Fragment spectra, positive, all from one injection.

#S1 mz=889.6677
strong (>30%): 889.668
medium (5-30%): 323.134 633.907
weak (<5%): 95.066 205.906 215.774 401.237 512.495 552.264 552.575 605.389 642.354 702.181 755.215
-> The ion is C55H94KO6+. Another ion of the same compound would help confirm this. RT = 556 s

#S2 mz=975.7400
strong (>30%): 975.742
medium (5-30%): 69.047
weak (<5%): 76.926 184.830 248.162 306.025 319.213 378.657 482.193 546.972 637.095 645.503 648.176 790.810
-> The ion is C63H100NaO6+. Another ion of the same compound would help confirm this. RT = 575 s

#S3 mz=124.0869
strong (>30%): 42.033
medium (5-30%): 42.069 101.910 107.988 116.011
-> Ion C6H10N3+, likely [M+H]+ of C6H9N3; structure open. RT = 564 s.
Possible structures for C6H9N3 [M+H]+ (probability): benzene-1,3,5-triamine, Nc1cc(N)cc(N)c1, p=0.34 | 3,3'-Iminobispropanenitrile, N#CCCNCCC#N, p=0.10 | benzene-1,2,4-triamine, Nc1ccc(N)c(N)c1, p=0.09 | 2-amino-4,6-dimethylpyrimidine, Cc1cc(C)nc(N)n1, p=0.05 | 2,5-dimethylpyrimidin-4-amine, Cc1ncc(C)c(N)n1, p=0.04 | none of these, p=0.38
Assigned peaks: 42.033: C2H4N+

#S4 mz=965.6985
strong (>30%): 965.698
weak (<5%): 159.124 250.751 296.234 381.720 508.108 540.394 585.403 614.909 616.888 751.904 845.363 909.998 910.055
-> The ion is C61H98KO6+. Another ion of the same compound would help confirm this. RT = 561 s

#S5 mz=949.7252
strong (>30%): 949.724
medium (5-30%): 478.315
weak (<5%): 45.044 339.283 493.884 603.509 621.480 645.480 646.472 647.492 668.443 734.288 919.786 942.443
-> Best ion formula, uncertain: C61H98NaO6+. Another ion of the same compound would help confirm this. RT = 570 s

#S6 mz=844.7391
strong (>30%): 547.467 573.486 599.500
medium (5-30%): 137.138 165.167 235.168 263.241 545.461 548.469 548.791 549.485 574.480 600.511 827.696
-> The ion is C53H98NO6+. RT = 576 s

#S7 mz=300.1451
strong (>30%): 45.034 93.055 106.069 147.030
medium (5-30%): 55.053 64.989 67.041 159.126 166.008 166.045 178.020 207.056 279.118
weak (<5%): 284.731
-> Low-mass fragments fit 93.055 C3H9O3+, 45.034 C2H5O+. RT = 555 s

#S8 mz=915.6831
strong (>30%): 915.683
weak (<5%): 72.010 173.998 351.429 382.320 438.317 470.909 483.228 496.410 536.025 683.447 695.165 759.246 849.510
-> The ion is C57H96KO6+. Another ion of the same compound would help confirm this. RT = 576 s

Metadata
Sample origin: Mus musculus
Study design: Plasma from NOD mice that progressed to type 1 diabetes or stayed non-diabetic was profiled by metabolomics and lipidomics to find biomarkers of beta-cell destruction and disease progression.
Preparation in this study: Plasma lipidomics by CSH column LC-QTOF (Agilent 6530B), positive mode, MS/MS of pooled samples.
Method: CSH lipidomics, positive mode, MS/MS, Agilent 6530B QTOF
Strain: NOD
Health: non-diabetic
Material: plasma
Project: Metabolomics Workbench ST000075 - GNPS - Combined Metabolomics and Lipidomics of Type 1 Diabetes (QTOF)
